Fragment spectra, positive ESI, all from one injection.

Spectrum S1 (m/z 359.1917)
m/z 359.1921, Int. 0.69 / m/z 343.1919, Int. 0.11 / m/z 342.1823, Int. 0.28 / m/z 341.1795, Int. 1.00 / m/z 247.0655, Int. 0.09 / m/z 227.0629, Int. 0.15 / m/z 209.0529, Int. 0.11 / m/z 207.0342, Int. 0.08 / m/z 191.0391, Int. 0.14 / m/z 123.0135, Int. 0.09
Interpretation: Formula: undetermined. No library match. It comes off at 442 s.

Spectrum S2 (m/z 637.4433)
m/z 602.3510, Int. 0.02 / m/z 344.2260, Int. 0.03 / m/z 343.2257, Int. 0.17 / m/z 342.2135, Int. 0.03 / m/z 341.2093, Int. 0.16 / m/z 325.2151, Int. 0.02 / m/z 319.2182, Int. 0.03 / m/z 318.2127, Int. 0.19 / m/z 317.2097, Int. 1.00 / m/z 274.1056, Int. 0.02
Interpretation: Formula candidates: C35H61N2O8+ 0.11. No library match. It comes off at 438 s.

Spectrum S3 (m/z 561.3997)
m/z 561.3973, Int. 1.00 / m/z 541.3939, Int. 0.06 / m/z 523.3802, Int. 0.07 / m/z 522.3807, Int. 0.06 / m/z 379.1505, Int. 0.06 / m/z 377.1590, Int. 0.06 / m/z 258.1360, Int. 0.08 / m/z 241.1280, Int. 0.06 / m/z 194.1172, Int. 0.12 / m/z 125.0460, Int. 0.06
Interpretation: Tentative composition C28H58NaO9+. This ion alone may not settle the call. It comes off at 465 s.

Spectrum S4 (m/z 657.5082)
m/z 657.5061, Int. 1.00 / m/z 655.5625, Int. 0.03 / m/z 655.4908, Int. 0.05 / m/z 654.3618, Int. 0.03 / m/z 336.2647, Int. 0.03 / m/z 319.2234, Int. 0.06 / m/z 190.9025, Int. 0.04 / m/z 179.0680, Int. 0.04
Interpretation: Tentative composition C39H70NaO6+. It comes off at 642 s.

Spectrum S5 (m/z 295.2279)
m/z 179.1443, Int. 1.00 (C12H19O+) / m/z 161.1337, Int. 0.46 (C12H17+) / m/z 151.1131, Int. 0.87 (C10H15O+) / m/z 135.1181, Int. 0.49 (C10H15+) / m/z 119.0861, Int. 0.35 (C9H11+) / m/z 107.0867, Int. 0.34 (C8H11+) / m/z 95.0869, Int. 0.49 (C7H11+) / m/z 93.0710, Int. 0.68 (C7H9+) / m/z 91.0556, Int. 0.37 (C7H7+) / m/z 79.0560, Int. 0.33
Interpretation: Likely formula C18H30O3 ([M+H]+, ion C18H31O3+). It comes off at 433 s.

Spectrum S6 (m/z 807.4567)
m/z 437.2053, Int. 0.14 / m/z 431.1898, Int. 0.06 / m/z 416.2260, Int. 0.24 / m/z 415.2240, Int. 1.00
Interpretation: Tentative composition C38H74NaO12P2+. This ion alone may not settle the call. It comes off at 475 s.

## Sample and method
Species: Homo sapiens
Acquired on: maXis
Sample metadata: material: blood plasma; clinical group: HIV-, Lifetime MDD
Dataset: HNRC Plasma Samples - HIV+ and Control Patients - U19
